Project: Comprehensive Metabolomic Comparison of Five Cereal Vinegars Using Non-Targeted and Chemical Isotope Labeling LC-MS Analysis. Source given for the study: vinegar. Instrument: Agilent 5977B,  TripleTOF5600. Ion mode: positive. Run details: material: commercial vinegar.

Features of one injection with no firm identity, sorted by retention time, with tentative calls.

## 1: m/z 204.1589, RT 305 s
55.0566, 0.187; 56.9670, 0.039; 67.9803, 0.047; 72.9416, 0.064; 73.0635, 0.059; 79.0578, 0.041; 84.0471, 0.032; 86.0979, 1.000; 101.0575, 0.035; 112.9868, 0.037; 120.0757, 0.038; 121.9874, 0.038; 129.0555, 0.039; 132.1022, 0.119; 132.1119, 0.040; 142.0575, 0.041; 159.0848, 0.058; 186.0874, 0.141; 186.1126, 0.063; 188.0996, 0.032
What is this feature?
Ion formula C10H22NO3+; adduct and structure open. A better scan would help confirm this.

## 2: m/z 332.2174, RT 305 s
55.0570, 0.041; 56.0522, 0.037; 72.0830, 0.214; 74.0616, 0.104; 86.0990, 0.051; 101.0716, 0.107 <C4H9N2O+>; 110.0959, 0.053 <C7H12N+>; 128.1072, 0.145 <C7H14NO+>; 129.1033, 0.074 <C6H13N2O+>; 155.1189, 0.038; 173.1283, 1.000 <C8H17N2O2+>; 201.1235, 0.147 <C9H17N2O3+>
Annotation?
Ion C15H30N3O5+, likely [M+H]+ of C15H29N3O5; structure open.
Possible structures for C15H29N3O5 [M+H]+ (probability): 0.20 Thr-Val-Leu, CC(C)CC(NC(=O)C(NC(=O)C(N)C(C)O)C(C)C)C(=O)O; 0.14 Thr-Val-Ile, CCC(C)C(NC(=O)C(NC(=O)C(N)C(C)O)C(C)C)C(=O)O; 0.66 none of these

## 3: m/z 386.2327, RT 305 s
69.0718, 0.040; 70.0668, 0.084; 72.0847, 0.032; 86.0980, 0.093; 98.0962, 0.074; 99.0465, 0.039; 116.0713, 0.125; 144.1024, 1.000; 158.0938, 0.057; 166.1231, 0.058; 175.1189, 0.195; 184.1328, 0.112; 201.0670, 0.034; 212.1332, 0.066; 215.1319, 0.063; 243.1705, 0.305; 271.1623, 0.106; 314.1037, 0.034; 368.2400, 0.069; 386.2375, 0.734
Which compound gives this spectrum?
Low-mass fragments fit 116.0713 C5H10NO2+, 98.0962 C6H12N+.

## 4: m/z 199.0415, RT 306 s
50.0172, 0.044; 51.0276, 0.157; 53.0454, 0.143; 55.0558, 0.035; 69.0352, 0.065; 69.0668, 0.098; 70.0686, 0.157; 77.0397, 1.000 <C6H5+>; 79.0549, 0.429 <C6H7+>; 91.0531, 0.067 <C7H7+>; 93.0731, 0.129; 107.0445, 0.073; 107.0533, 0.049; 107.0838, 0.097; 135.0467, 0.408; 135.0890, 0.055; 153.1062, 0.078; 169.0752, 0.041; 181.0501, 0.042
What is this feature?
Ion formula probably C9H11O3S+. The call may need more than this one scan.
Possible structures for C9H10O3S [M+H]+ (probability): 0.11 2-(methylsulfinylmethyl)benzoic acid, CS(=O)Cc1ccccc1C(=O)O; 0.89 none of these

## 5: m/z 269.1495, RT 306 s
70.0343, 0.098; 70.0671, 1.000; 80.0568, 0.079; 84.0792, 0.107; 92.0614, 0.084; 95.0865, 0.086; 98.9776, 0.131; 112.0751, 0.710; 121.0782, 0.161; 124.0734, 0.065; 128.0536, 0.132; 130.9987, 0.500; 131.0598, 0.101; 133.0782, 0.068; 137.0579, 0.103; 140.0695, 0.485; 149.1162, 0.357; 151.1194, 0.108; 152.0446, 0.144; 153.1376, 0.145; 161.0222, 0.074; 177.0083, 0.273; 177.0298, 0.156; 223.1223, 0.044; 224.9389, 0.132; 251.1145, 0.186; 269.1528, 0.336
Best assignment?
Low-mass fragments fit 149.1162 C7H17O3+, 95.0865 C7H11+.

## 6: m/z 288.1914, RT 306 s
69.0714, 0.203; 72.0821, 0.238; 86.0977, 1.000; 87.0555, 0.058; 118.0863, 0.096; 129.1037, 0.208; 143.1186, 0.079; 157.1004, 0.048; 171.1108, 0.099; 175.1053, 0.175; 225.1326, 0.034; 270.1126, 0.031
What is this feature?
Low-mass fragments fit 143.1186 C7H15N2O+, 118.0863 C5H12NO2+, 87.0555 C3H7N2O+.

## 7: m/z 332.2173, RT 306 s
55.0583, 0.032; 56.0528, 0.040; 72.0828, 0.179; 74.0613, 0.110; 84.0436, 0.033; 86.0980, 0.034; 101.0715, 0.070 <C4H9N2O+>; 110.0980, 0.046; 128.1067, 0.159 <C7H14NO+>; 129.1017, 0.076 <C6H13N2O+>; 155.1155, 0.053; 173.1278, 1.000 <C8H17N2O2+>; 201.1217, 0.188; 231.1676, 0.040
What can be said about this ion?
Ion C15H30N3O5+, likely [M+H]+ of C15H29N3O5; structure open. A better scan would help confirm this.
Possible structures for C15H29N3O5 [M+H]+ (probability): 0.18 Thr-Val-Leu, CC(C)CC(NC(=O)C(NC(=O)C(N)C(C)O)C(C)C)C(=O)O; 0.13 Thr-Val-Ile, CCC(C)C(NC(=O)C(NC(=O)C(N)C(C)O)C(C)C)C(=O)O; 0.69 none of these

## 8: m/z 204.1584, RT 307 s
55.0571, 0.159; 56.9688, 0.064; 57.0373, 0.034; 69.0727, 0.047; 73.0663, 0.077; 77.0393, 0.035; 81.0317, 0.030; 82.9858, 0.041; 84.0451, 0.098 <C4H6NO+>; 86.0967, 1.000 <C5H12N+>; 91.0560, 0.097; 101.0592, 0.079 <C5H9O2+>; 106.0653, 0.035; 120.0795, 0.049; 132.1016, 0.130 <C6H14NO2+ (C4H8O lost)>; 144.0418, 0.054; 174.0883, 0.104; 186.0883, 0.031
Annotation?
Ion C10H22NO3+, likely [M+H]+ of C10H21NO3; structure open. Class: Carboxylic acids and derivatives. A better scan would help confirm this.

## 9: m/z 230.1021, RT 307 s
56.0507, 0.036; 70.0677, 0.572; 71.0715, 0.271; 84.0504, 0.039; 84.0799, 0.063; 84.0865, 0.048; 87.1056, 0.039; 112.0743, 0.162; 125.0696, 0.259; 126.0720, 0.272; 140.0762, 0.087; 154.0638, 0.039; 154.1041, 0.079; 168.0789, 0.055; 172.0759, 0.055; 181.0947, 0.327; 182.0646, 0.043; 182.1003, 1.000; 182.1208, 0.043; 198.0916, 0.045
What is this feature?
Ion formula probably C10H17N2O2S+. What was isolated is the M+1 isotope of that ion.

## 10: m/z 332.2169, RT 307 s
56.0529, 0.051; 72.0829, 0.210; 74.0616, 0.117; 84.0448, 0.035; 86.0970, 0.050 <C5H12N+>; 101.0714, 0.079 <C4H9N2O+>; 110.0972, 0.046 <C7H12N+>; 128.1053, 0.177; 129.1023, 0.050 <C6H13N2O+>; 155.1151, 0.034; 173.1281, 1.000 <C8H17N2O2+>; 201.1232, 0.159 <C9H17N2O3+>; 231.1714, 0.032
Best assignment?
Ion C15H30N3O5+, likely [M+H]+ of C15H29N3O5; structure open.
Possible structures for C15H29N3O5 [M+H]+ (probability): 0.21 Thr-Val-Leu, CC(C)CC(NC(=O)C(NC(=O)C(N)C(C)O)C(C)C)C(=O)O; 0.09 Thr-Val-Ile, CCC(C)C(NC(=O)C(NC(=O)C(N)C(C)O)C(C)C)C(=O)O; 0.70 none of these

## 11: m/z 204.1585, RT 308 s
53.0405, 0.060; 55.0540, 0.147 <C4H7+>; 56.9682, 0.069; 73.0672, 0.113; 77.0400, 0.044; 81.0332, 0.045 <C5H5O+>; 86.0976, 1.000 <C5H12N+>; 91.0574, 0.079; 101.0565, 0.075; 120.0809, 0.199 <C8H10N+ (C2H12O3 lost)>; 130.9990, 0.235; 132.1035, 0.285; 134.0977, 0.077 <C9H12N+ (CH10O3 lost)>; 166.0900, 0.043; 186.0883, 0.090; 188.1114, 0.091; 197.0403, 0.070
What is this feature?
Ion C10H22NO3+, likely [M+H]+ of C10H21NO3; structure open. Class: Carboxylic acids and derivatives. A better scan would help confirm this.

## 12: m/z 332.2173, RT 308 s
55.0579, 0.039; 56.0531, 0.050; 72.0825, 0.197; 74.0621, 0.103; 84.0441, 0.034; 86.0976, 0.050 <C5H12N+>; 101.0712, 0.103 <C4H9N2O+>; 110.0961, 0.035; 128.1061, 0.144 <C7H14NO+>; 129.1019, 0.080 <C6H13N2O+>; 155.1191, 0.047 <C8H15N2O+>; 173.1281, 1.000 <C8H17N2O2+>; 201.1224, 0.153 <C9H17N2O3+>; 231.1698, 0.061 <C11H23N2O3+>
Best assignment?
Ion C15H30N3O5+, likely [M+H]+ of C15H29N3O5; structure open.
Possible structures for C15H29N3O5 [M+H]+ (probability): 0.21 Thr-Val-Leu, CC(C)CC(NC(=O)C(NC(=O)C(N)C(C)O)C(C)C)C(=O)O; 0.09 Thr-Val-Ile, CCC(C)C(NC(=O)C(NC(=O)C(N)C(C)O)C(C)C)C(=O)O; 0.70 none of these

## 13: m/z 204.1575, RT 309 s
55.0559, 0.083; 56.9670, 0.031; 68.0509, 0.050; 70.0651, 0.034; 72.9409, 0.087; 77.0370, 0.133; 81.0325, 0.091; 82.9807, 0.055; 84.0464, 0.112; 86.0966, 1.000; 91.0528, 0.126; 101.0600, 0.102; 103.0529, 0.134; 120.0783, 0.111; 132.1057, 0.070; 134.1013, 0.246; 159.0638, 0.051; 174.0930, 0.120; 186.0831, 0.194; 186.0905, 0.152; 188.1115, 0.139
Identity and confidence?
Ion C10H22NO3+, likely [M+H]+ of C10H21NO3; structure open.

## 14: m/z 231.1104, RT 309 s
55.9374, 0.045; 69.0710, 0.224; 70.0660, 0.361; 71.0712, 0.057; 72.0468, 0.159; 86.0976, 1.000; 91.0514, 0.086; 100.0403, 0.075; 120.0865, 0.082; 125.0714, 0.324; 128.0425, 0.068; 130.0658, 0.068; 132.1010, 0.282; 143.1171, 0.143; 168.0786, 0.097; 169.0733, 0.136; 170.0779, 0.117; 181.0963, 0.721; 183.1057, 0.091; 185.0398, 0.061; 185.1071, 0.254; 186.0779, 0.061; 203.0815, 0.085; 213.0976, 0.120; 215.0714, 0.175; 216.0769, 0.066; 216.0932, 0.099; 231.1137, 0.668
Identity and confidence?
Ion formula probably C13H15N2O2+. The call may need more than this one scan.

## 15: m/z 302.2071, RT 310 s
69.0723, 0.090; 72.0817, 0.052 <C4H10N+>; 86.0968, 1.000 <C5H12N+>; 118.0839, 0.042; 157.1320, 0.835; 185.1277, 0.125 <C9H17N2O2+>; 231.1731, 0.058
What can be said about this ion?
Ion formula probably C14H28N3O4+. The call may need more than this one scan.
Possible structures for C14H27N3O4 [M+H]+ (probability): 0.14 Val-Ala-Ile, CCC(C)C(NC(=O)C(C)NC(=O)C(N)C(C)C)C(=O)O; 0.07 Val-Ala-Leu, CC(C)CC(NC(=O)C(C)NC(=O)C(N)C(C)C)C(=O)O; 0.79 none of these

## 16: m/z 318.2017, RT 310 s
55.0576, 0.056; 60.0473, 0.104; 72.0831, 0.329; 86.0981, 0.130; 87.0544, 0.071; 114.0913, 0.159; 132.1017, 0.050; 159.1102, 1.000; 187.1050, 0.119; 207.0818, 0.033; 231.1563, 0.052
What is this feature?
Ion formula C14H28N3O5+; adduct and structure open. A better scan would help confirm this. Some main peaks are unassigned, so the spectrum may be mixed.

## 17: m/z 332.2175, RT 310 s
55.0583, 0.039; 56.0524, 0.045; 72.0824, 0.166; 74.0605, 0.077 <C3H8NO+>; 101.0711, 0.115 <C4H9N2O+>; 110.0974, 0.035; 128.1084, 0.157; 129.1030, 0.061 <C6H13N2O+>; 132.1015, 0.050 <C6H14NO2+>; 173.1275, 1.000 <C8H17N2O2+>; 201.1205, 0.158
What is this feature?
Ion C15H30N3O5+, likely [M+H]+ of C15H29N3O5; structure open. A better scan would help confirm this.
Possible structures for C15H29N3O5 [M+H]+ (probability): 0.18 Thr-Val-Leu, CC(C)CC(NC(=O)C(NC(=O)C(N)C(C)O)C(C)C)C(=O)O; 0.13 Thr-Val-Ile, CCC(C)C(NC(=O)C(NC(=O)C(N)C(C)O)C(C)C)C(=O)O; 0.69 none of these

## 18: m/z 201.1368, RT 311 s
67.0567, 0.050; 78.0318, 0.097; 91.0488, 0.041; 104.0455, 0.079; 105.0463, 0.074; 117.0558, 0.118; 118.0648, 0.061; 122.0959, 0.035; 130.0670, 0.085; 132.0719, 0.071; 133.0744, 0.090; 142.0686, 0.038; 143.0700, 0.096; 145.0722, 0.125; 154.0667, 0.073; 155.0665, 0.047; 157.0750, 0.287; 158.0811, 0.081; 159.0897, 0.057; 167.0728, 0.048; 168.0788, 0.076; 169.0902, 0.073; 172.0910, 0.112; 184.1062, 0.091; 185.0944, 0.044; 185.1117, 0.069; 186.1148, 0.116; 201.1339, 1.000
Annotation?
Losses from the precursor: C3H6 to 159.0897, C5H8 to 133.0744. Low-mass fragments fit 122.0959 C8H12N+, 118.0648 C8H8N+.

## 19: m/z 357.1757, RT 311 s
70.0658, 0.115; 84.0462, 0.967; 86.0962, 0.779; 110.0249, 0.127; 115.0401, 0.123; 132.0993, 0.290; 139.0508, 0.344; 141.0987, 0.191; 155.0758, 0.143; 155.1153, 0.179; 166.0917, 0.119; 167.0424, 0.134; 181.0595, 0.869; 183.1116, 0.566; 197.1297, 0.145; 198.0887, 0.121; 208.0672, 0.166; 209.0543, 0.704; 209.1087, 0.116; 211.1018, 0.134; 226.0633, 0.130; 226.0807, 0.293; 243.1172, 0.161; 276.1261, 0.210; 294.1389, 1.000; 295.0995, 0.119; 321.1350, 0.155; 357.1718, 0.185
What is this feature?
Ion formula probably C15H25N4O6+. A better scan would help confirm this.
